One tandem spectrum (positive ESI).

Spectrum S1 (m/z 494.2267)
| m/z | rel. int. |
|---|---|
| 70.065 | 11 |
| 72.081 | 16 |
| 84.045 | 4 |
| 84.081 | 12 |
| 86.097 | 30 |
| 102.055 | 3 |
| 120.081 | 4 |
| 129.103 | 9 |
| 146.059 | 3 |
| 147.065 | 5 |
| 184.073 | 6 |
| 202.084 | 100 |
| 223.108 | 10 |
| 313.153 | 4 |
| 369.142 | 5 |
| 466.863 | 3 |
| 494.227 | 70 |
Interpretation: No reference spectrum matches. No formula scored well. Small ions: 129.103 C6H13N2O+, 86.097 C5H12N+, 84.081 C5H10N+, 72.081 C4H10N+, 70.065 C4H8N+. It comes off at 3.7 min.

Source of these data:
Species: Mus musculus
Instrument: Q Exactive
Method: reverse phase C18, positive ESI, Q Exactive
Extract: methanol-water (1:1)
Material: colon
Title: ABX 3D Mouse Plates 1-16
